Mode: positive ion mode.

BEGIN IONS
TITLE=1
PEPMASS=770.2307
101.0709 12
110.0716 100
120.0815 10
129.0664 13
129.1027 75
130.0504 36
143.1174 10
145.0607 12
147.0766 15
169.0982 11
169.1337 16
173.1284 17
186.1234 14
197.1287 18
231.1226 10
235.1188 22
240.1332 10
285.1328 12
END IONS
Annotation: Low-mass fragments fit 147.0766 C5H11N2O3+, 145.0607 C5H9N2O3+, 130.0504 C5H8NO3+, 129.1027 C6H13N2O+, 120.0815 C8H10N+, 101.0709 C4H9N2O+. No formula scored well. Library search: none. The spectrum may be mixed. Eluted at 9.8 min. Energy setting: 15.

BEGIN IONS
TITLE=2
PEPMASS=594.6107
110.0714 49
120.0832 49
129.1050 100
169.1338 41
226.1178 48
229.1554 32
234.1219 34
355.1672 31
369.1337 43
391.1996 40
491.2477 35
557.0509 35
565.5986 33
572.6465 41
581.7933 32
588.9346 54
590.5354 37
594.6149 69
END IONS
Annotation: Low-mass fragments fit 169.1338 C9H17N2O+. No formula scored well. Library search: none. The spectrum may be mixed. Eluted at 8.8 min. Energy setting: 15.

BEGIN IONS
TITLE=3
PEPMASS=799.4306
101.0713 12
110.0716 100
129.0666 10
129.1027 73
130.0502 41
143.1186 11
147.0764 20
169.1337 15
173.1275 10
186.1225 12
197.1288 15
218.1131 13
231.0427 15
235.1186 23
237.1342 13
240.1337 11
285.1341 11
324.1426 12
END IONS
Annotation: Low-mass fragments fit 147.0764 C5H11N2O3+, 143.1186 C7H15N2O+, 130.0502 C5H8NO3+, 129.1027 C6H13N2O+, 101.0713 C4H9N2O+. No formula scored well. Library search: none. The spectrum may be mixed. Eluted at 9.8 min. Energy setting: 15.

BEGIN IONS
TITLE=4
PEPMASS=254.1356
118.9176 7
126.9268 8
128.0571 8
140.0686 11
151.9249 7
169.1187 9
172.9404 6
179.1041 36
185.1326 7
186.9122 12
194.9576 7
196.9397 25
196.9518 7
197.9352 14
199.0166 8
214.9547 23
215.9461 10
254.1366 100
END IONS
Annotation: Neutral losses: C2H5NO2 to 179.1041. No formula scored well. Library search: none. Eluted at 8.9 min. Energy setting: 15.

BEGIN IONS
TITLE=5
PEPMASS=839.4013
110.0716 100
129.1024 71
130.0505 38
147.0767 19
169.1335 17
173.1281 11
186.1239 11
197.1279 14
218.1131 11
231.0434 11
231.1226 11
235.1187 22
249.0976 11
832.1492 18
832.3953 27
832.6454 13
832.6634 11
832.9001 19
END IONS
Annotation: Low-mass fragments fit 147.0767 C5H11N2O3+, 130.0505 C5H8NO3+, 129.1024 C6H13N2O+. No formula scored well. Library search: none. The spectrum may be mixed. Eluted at 9.8 min. Energy setting: 15.

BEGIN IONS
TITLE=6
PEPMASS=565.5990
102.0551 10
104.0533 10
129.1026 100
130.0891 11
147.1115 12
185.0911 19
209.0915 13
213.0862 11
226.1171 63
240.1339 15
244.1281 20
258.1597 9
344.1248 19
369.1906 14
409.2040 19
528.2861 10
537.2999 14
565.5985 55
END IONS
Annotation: Low-mass fragments fit 129.1026 C6H13N2O+, 102.0551 C4H8NO2+. No formula scored well. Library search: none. The spectrum may be mixed. Eluted at 8.8 min. Energy setting: 15.

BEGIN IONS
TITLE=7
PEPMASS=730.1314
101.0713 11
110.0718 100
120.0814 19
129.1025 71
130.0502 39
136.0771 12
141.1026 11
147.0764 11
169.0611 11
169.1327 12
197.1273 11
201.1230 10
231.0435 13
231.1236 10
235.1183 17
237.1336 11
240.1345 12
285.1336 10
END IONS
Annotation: Low-mass fragments fit 147.0764 C5H11N2O3+, 141.1026 C7H13N2O+, 130.0502 C5H8NO3+, 129.1025 C6H13N2O+, 120.0814 C8H10N+, 101.0713 C4H9N2O+. No formula scored well. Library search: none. The spectrum may be mixed. Eluted at 9.9 min. Energy setting: 15.

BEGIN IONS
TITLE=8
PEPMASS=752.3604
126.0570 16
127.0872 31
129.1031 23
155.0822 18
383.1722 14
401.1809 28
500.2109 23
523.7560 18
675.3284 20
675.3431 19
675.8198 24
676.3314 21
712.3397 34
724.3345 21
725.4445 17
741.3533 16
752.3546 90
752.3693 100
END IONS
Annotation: Reads as multiply charged ion. Another ion of the same compound would help confirm this. Estimated probability 0.90. The spectrum may be mixed. Eluted at 9.4 min. Energy setting: 15.

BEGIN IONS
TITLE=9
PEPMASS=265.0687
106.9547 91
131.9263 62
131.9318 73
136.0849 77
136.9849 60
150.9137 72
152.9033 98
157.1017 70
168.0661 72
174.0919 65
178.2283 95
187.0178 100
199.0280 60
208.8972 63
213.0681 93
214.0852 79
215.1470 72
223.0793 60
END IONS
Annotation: The ion is C12H10N4NaO2+. Another ion of the same compound would help confirm this. Much of the strong signal is not assigned to this ion. Eluted at 9.7 min. Energy setting: 15.

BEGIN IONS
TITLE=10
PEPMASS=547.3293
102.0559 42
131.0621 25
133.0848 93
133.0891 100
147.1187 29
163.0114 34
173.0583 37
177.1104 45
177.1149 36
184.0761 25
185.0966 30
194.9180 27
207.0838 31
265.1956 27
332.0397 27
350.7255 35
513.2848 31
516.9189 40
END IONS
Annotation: Low-mass fragments fit 102.0559 C4H8NO2+. No formula scored well. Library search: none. Eluted at 8.9 min. Energy setting: 15.

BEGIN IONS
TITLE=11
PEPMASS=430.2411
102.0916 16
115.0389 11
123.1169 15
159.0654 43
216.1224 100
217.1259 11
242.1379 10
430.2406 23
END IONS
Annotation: Tentatively COC(=O)CCC(=O)OCCN1C(C)(C)CC(OC(=O)CCC(=O)OC)CC1(C)C or a related isomer (C21H35NO8, [M+H]+). Likely class: Carboxylic acids and derivatives. Estimated probability 0.53. Eluted at 9.3 min. Energy setting: 15.
Assigned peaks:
- m/z 102.0916 C5H12NO+
- m/z 115.0389 C5H7O3+
- m/z 123.1169 C9H15+
- m/z 159.0654 C7H11O4+
- m/z 216.1224 C10H18NO4+
- m/z 242.1379 C12H20NO4+
- m/z 430.2406 C21H36NO8+ precursor
Ranked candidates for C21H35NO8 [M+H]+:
- COC(=O)CCC(=O)OCCN1C(C)(C)CC(OC(=O)CCC(=O)OC)CC1(C)C, p=0.46
- other, p=0.54

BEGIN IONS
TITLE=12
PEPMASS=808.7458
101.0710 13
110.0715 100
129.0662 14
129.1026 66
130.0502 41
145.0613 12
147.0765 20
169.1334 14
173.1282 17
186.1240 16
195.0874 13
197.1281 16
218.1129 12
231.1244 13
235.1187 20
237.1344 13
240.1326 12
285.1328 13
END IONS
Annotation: Low-mass fragments fit 147.0765 C5H11N2O3+, 130.0502 C5H8NO3+, 129.1026 C6H13N2O+, 129.0662 C5H9N2O2+, 101.0710 C4H9N2O+. No formula scored well. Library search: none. The spectrum may be mixed. Eluted at 9.8 min. Energy setting: 15.

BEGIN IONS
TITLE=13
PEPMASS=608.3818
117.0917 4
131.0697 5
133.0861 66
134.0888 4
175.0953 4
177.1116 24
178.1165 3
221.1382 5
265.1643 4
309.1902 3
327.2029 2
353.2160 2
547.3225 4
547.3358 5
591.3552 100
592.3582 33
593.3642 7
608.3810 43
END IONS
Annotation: The ion is C26H58NO14+. Eluted at 9.3 min. Energy setting: 15.

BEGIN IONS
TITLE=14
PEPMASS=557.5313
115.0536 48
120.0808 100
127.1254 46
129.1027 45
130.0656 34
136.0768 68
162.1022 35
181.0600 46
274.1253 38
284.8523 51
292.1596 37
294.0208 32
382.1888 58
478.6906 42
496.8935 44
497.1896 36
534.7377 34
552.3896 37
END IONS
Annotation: Low-mass fragments fit 162.1022 C9H12N3+, 130.0656 C9H8N+, 129.1027 C6H13N2O+, 120.0808 C8H10N+, 115.0536 C9H7+. No formula scored well. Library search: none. The spectrum may be mixed. Eluted at 9.2 min. Energy setting: 15.

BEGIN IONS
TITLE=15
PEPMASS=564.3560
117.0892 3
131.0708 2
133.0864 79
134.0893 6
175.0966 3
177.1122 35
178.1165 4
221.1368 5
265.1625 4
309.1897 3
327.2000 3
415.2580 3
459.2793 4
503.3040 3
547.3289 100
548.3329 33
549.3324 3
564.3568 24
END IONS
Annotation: The ion is C24H54NO13+. This scan alone may not settle the call. Eluted at 8.9 min. Energy setting: 15.

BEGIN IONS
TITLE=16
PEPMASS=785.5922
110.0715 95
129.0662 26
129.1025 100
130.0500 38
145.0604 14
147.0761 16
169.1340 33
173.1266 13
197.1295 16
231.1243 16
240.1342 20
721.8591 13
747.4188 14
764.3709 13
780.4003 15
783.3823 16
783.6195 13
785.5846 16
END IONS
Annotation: Low-mass fragments fit 169.1340 C9H17N2O+, 147.0761 C5H11N2O3+, 145.0604 C5H9N2O3+, 130.0500 C5H8NO3+, 129.1025 C6H13N2O+. No formula scored well. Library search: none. The spectrum may be mixed. Eluted at 9.9 min. Energy setting: 15.

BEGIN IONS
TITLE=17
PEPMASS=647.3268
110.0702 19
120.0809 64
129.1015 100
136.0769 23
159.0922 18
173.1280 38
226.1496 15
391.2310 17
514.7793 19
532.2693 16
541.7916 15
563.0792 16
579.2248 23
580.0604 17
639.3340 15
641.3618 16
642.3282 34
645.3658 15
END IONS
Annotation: Low-mass fragments fit 159.0922 C10H11N2+, 120.0809 C8H10N+. No formula scored well. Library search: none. The spectrum may be mixed. Eluted at 9.7 min. Energy setting: 15.

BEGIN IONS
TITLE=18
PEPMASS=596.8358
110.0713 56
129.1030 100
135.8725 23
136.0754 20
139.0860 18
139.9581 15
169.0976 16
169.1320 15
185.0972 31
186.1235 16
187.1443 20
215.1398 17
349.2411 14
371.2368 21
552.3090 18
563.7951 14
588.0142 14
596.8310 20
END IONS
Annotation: Low-mass fragments fit 129.1030 C6H13N2O+, 110.0713 C5H8N3+. No formula scored well. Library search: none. The spectrum may be mixed. Eluted at 9.7 min. Energy setting: 15.

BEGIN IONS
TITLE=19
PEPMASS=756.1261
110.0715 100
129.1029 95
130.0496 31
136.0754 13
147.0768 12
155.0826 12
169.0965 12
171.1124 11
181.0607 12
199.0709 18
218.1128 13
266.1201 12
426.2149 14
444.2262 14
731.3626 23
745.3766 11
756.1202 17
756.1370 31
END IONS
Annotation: Reads as multiply charged ion. Another ion of the same compound would help confirm this. Estimated probability 0.90. The spectrum may be mixed. Eluted at 9.9 min. Energy setting: 15.

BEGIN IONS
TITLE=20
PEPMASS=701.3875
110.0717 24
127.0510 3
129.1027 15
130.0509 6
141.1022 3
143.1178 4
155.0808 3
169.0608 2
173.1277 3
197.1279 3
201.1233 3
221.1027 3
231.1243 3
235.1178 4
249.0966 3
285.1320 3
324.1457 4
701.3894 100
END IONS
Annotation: Low-mass fragments fit 169.0608 C7H9N2O3+, 129.1027 C6H13N2O+. No formula scored well. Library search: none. The spectrum may be mixed. Eluted at 9.9 min. Energy setting: 15.

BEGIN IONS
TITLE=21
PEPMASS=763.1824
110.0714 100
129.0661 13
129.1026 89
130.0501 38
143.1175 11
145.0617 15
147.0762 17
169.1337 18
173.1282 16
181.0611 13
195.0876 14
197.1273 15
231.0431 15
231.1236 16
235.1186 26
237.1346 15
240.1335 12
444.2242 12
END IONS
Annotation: Low-mass fragments fit 147.0762 C5H11N2O3+, 130.0501 C5H8NO3+, 129.1026 C6H13N2O+, 129.0661 C5H9N2O2+. No formula scored well. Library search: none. The spectrum may be mixed. Eluted at 9.8 min. Energy setting: 15.

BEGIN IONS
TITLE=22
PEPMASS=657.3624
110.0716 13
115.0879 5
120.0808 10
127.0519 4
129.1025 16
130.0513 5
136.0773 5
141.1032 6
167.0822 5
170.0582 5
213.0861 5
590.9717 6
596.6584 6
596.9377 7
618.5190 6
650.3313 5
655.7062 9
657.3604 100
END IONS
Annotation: Low-mass fragments fit 141.1032 C7H13N2O+, 129.1025 C6H13N2O+, 120.0808 C8H10N+. No formula scored well. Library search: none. The spectrum may be mixed. Eluted at 9.7 min. Energy setting: 15.

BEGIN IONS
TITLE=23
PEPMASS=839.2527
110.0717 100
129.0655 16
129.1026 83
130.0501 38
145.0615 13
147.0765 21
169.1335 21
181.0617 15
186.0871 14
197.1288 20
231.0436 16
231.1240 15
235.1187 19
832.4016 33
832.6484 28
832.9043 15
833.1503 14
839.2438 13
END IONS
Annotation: Low-mass fragments fit 147.0765 C5H11N2O3+, 130.0501 C5H8NO3+, 129.1026 C6H13N2O+, 129.0655 C5H9N2O2+. No formula scored well. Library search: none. The spectrum may be mixed. Eluted at 9.8 min. Energy setting: 15.

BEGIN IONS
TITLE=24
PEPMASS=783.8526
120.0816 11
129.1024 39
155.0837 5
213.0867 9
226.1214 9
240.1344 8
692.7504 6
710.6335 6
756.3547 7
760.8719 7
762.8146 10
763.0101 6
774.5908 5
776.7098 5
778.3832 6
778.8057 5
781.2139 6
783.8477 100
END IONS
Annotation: Low-mass fragments fit 129.1024 C6H13N2O+, 120.0816 C8H10N+. No formula scored well. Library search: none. The spectrum may be mixed. Eluted at 9.5 min. Energy setting: 15.

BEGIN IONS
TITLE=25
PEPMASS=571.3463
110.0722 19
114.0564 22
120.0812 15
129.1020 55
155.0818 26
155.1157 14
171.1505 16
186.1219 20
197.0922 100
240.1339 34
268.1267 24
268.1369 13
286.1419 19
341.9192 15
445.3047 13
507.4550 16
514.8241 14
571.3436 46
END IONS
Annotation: Low-mass fragments fit 155.0818 C7H11N2O2+, 120.0812 C8H10N+. No formula scored well. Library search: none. The spectrum may be mixed. Eluted at 9.0 min. Energy setting: 15.

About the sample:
Acquired on: Waters SYNAPT G2-S
